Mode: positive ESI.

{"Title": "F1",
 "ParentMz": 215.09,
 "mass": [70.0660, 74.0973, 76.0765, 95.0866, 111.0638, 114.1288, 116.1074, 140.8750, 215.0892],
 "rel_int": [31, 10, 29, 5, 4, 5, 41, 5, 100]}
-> By mass alone: 76.0765 C3H10NO+, 70.0660 C4H8N+. Possible markers: 70.0660 (proline immonium). Formula: undetermined. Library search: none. RT = 4.4 min

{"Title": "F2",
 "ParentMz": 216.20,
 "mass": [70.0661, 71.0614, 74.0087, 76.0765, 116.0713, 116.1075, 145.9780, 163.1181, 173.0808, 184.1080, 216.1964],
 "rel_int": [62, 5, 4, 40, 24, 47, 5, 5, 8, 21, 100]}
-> Formula: undetermined. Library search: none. RT = 4.5 min

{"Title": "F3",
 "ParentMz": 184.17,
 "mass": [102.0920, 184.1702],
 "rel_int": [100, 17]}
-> By mass alone: 102.0920 C5H12NO+. Formula: undetermined. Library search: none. RT = 4.5 min

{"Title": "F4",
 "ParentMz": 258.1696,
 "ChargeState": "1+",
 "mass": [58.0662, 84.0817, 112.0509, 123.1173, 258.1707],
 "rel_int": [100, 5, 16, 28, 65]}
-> By mass alone: 123.1173 C9H15+, 84.0817 C5H10N+, 58.0662 C3H8N+. Formula: undetermined. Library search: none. RT = 4.6 min

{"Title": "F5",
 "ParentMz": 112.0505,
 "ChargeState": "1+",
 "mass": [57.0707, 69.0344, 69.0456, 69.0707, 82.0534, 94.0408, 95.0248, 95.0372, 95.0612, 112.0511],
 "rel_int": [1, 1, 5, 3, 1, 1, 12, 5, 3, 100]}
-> By mass alone: 95.0248 C4H3N2O+, 69.0456 C3H5N2+, 69.0344 C4H5O+, 57.0707 C4H9+. Formula: undetermined. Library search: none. RT = 4.6 min

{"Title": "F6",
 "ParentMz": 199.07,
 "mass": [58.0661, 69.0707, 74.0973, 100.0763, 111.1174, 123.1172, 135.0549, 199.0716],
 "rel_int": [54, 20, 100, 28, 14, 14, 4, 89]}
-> By mass alone: 74.0973 C4H12N+, 58.0661 C3H8N+. Formula: undetermined. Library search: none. RT = 4.7 min

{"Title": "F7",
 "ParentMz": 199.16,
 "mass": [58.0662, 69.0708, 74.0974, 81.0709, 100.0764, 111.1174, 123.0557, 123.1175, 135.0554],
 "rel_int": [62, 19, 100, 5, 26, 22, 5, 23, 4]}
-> Formula: undetermined. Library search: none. RT = 4.7 min

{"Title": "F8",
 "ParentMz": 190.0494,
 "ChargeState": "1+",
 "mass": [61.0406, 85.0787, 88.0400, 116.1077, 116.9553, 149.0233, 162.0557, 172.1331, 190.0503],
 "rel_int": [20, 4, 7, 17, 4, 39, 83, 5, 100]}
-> By mass alone: 88.0400 C3H6NO2+. Formula: undetermined. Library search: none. RT = 4.8 min

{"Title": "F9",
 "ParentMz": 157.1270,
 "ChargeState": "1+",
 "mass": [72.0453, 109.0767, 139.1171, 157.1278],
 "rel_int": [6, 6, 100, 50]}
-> Formula: undetermined. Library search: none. RT = 4.9 min

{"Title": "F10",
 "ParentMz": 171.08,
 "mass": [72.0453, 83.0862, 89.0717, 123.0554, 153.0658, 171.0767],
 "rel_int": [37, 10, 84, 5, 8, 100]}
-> By mass alone: 83.0862 C6H11+. Formula: undetermined. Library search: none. RT = 4.9 min

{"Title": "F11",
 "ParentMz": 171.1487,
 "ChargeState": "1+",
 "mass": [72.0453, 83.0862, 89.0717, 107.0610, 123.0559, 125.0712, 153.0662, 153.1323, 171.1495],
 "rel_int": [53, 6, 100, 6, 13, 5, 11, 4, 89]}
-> By mass alone: 89.0717 C3H9N2O+, 83.0862 C6H11+, 72.0453 C3H6NO+. Formula: undetermined. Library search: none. RT = 4.9 min

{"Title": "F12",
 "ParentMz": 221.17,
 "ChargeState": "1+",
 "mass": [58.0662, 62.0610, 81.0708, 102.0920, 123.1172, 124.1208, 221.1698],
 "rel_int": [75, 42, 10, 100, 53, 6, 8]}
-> By mass alone: 62.0610 C2H8NO+, 58.0662 C3H8N+. Formula: undetermined. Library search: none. RT = 4.9 min

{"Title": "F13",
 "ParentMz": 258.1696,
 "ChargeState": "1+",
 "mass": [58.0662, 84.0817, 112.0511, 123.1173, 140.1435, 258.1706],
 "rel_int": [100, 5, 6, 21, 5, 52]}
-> By mass alone: 123.1173 C9H15+, 58.0662 C3H8N+. Formula: undetermined. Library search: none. RT = 4.9 min

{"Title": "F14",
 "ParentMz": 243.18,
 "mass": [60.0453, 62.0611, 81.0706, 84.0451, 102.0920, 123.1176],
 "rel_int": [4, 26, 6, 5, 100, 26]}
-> By mass alone: 123.1176 C9H15+, 81.0706 C6H9+, 62.0611 C2H8NO+. Formula: undetermined. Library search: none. RT = 4.9 min

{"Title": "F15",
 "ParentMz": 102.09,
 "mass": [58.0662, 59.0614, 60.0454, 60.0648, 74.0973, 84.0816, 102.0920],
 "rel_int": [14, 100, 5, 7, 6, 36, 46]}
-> By mass alone: 59.0614 C2H7N2+, 58.0662 C3H8N+. Formula: undetermined. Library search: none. RT = 5.0 min

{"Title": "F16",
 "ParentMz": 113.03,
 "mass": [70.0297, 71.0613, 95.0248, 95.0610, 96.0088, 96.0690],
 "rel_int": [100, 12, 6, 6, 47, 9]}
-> Formula: undetermined. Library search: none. RT = 5.1 min

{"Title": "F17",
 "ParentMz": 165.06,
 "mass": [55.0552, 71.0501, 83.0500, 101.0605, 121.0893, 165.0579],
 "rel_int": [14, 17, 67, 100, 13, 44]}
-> By mass alone: 101.0605 C5H9O2+, 71.0501 C4H7O+, 55.0552 C4H7+. Formula: undetermined. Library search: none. RT = 5.1 min

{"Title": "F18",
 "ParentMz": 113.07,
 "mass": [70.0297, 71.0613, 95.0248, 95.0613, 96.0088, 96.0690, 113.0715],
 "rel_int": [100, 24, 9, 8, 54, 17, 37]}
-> By mass alone: 95.0613 C5H7N2+, 71.0613 C3H7N2+, 70.0297 C3H4NO+. Formula: undetermined. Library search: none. RT = 5.1 min

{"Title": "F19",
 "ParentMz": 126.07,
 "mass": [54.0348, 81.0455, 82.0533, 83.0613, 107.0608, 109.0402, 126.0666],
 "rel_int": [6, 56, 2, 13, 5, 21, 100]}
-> Formula: undetermined. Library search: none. RT = 5.1 min

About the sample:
Source: Caulobacter_sp
Mass spectrometer: Q Exactive
Preparation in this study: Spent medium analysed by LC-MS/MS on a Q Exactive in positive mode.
Material: spent medium
Method: Q Exactive, positive mode, LC-MS/MS
Strain: URHA0033
Treatment: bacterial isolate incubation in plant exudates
Study: Avena isolates exudates uptake
